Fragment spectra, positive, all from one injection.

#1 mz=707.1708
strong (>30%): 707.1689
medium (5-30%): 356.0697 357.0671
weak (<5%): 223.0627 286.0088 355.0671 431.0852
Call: Likely siloxane background ion. This scan alone may not settle the call. (p = 0.93). Retention time: 600 s.

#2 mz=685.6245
strong (>30%): 384.3242 [C26H42NO+] 386.3419 [C26H44NO+]
medium (5-30%): 105.0682 131.0846 [C10H11+] 355.2991 [C25H39O+] 385.3279 387.3456 401.3527 [C26H45N2O+] 402.3559 403.3693 [C26H47N2O+] 404.3707 667.6141 [C44H79N2O2+ (loss of H2O)] 668.6157
weak (<5%): 388.3466
Call: Tentative composition C44H81N2O3+. (p = 0.59). Retention time: 665 s.
Candidates for C44H80N2O3 [M+H]+, with the chance of each: CCCCCCCCCCCCCCCCCC(=O)NCc1cccc(CNC(=O)CCCCCCCCCCC(O)CCCCCC)c1, p=26%; none of these, p=74%

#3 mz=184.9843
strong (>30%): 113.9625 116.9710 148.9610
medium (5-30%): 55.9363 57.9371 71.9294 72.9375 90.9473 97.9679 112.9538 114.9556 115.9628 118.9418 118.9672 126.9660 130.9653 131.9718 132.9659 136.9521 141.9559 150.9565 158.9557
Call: Likely inorganic or metal-containing ion. (p = 0.80). Retention time: 795 s.

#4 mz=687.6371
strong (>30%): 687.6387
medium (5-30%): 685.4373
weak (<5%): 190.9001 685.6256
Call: The ion is C42H84N2NaO3+. Another ion of the same compound would help confirm this. Retention time: 680 s.

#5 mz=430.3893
strong (>30%): 311.2939 [C20H39O2+]
medium (5-30%): 312.2976 430.3908 [C25H52NO4+ precursor]
weak (<5%): 313.3033
Call: Tentatively bis(2-hydroxyethyl)-methyl-(2-octadecanoyloxyethyl)azanium, CCCCCCCCCCCCCCCCCC(=O)OCC[N+](C)(CCO)CCO or a related isomer (C25H52NO4, [M]+). (p = 0.62). Retention time: 482 s.
Candidates, with the chance of each: bis(2-hydroxyethyl)-methyl-(2-octadecanoyloxyethyl)azanium, CCCCCCCCCCCCCCCCCC(=O)OCC[N+](C)(CCO)CCO as [M]+, p=62%; 2-(2-prop-2-enoxyethoxy)ethyl octadecanoate, C=CCOCCOCCOC(=O)CCCCCCCCCCCCCCCCC as [M+NH4]+, p=4%; 2-[2-[2-(methylamino)ethoxy]ethoxy]ethyl octadecanoate, CCCCCCCCCCCCCCCCCC(=O)OCCOCCOCCNC as [M+H]+, p=3%; none of these, p=31%

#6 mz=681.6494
strong (>30%): 381.3844 [C24H49N2O+] 645.6297 [C42H81N2O2+ (loss of 2 H2O)] 646.6342
medium (5-30%): 100.1116 [C6H14N+] 364.3570 [C24H46NO+] 365.3604 382.3868 647.6359 663.6384 [C42H83N2O3+ (loss of H2O)]
weak (<5%): 383.3898 664.6462 681.6538 [C42H85N2O4+ precursor]
Call: Tentatively CCCCCCC(O)CCCCCCCCCCC(=O)NCCCCCCNC(=O)CCCCCCCCCCC(O)CCCCCC or a related isomer (C42H84N2O4, [M+H]+). Likely class: Fatty Acyls. (p = 0.51). Retention time: 577 s.
Candidates for C42H84N2O4 [M+H]+, with the chance of each: CCCCCCC(O)CCCCCCCCCCC(=O)NCCCCCCNC(=O)CCCCCCCCCCC(O)CCCCCC, p=51%; CCCCCCCCC(O)CCCCCCCCC(=O)NCCCCCCNC(=O)CCCCCCCCC(O)CCCCCCCC, p=4%; none of these, p=45%

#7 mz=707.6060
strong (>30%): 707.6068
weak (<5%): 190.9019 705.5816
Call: Tentative composition C44H84ClN2S+. This scan alone may not settle the call. Retention time: 664 s.

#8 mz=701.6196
strong (>30%): 384.3257 [C26H42NO+] 401.3522 [C26H45N2O+] 665.5978 [C44H77N2O2+ (loss of 2 H2O)]
medium (5-30%): 355.2986 385.3288 402.3564 666.6013
weak (<5%): 105.0692 131.0846 386.3320 667.6035
Call: Tentative composition C44H81N2O4+. Likely class: Fatty Acyls. (p = 0.67). Retention time: 574 s.
Candidates for C44H80N2O4 [M+H]+, with the chance of each: CCCCCCC(O)CCCCCCCCCCC(=O)NCc1cccc(CNC(=O)CCCCCCCCCCC(O)CCCCCC)c1, p=28%; CCCCCCC(O)CCCCCCCCCCC(=O)NCc1ccc(CNC(=O)CCCCCCCCCCC(O)CCCCCC)cc1, p=17%; CCCCCCCC(O)CCCCCCCCCC(=O)NCc1cccc(CNC(=O)CCCCCCCCCC(O)CCCCCCC)c1, p=3%; none of these, p=52%

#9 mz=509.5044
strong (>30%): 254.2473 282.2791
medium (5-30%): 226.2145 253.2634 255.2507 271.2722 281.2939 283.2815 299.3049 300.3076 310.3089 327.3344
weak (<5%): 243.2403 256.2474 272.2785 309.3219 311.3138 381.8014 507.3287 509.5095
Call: Ranked ion formulas (unconfirmed): C32H65N2O2+ 0.43. Retention time: 670 s.

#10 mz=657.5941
strong (>30%): 358.3094 [C24H40NO+] 384.3248 [C26H42NO+]
medium (5-30%): 105.0692 [C8H9+] 359.3110 375.3349 376.3446 385.3280 401.3547 [C26H45N2O+] 402.3578 639.5819 [C42H75N2O2+ (loss of H2O)] 640.5846
weak (<5%): 131.0845 143.0860 356.2989 367.3066
Call: Tentative composition C42H77N2O3+. (p = 0.61). Retention time: 633 s.

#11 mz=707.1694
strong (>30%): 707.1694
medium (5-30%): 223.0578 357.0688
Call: Likely siloxane background ion. This scan alone may not settle the call. (p = 0.93). Retention time: 602 s.

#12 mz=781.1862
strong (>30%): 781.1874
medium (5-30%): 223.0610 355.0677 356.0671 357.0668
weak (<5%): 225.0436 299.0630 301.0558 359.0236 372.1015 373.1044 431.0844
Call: Likely siloxane background ion. (p = 0.95). Retention time: 630 s.

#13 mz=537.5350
strong (>30%): 282.2787 [C18H36NO+]
medium (5-30%): 281.2944 [C18H37N2+] 283.2817 299.3051 [C18H39N2O+]
weak (<5%): 300.3076
Call: Tentatively N-[2-(hexadecanoylamino)ethyl]hexadecanamide, CCCCCCCCCCCCCCCC(=O)NCCNC(=O)CCCCCCCCCCCCCCC or a related isomer (C34H68N2O2, [M+H]+). Likely class: Fatty Acyls. (p = 0.68). Retention time: 720 s.
Candidates for C34H68N2O2 [M+H]+, with the chance of each: N-[2-(hexadecanoylamino)ethyl]hexadecanamide, CCCCCCCCCCCCCCCC(=O)NCCNC(=O)CCCCCCCCCCCCCCC, p=68%; none of these, p=32%

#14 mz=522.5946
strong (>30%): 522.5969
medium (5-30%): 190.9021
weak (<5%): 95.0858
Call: Tentative composition C36H76N+. This scan alone may not settle the call. Retention time: 658 s.

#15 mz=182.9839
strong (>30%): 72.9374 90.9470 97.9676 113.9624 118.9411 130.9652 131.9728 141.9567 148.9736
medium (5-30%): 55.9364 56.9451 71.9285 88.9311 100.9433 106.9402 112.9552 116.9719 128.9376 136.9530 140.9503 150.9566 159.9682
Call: Likely inorganic or metal-containing ion. (p = 0.80). Retention time: 805 s.

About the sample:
Instrument: maXis
Sample metadata: run type: blank; method: C18 UHPLC, positive mode, maXis Impact
Project: GFOP - Food - Beverage - plate28 beverage
MassIVE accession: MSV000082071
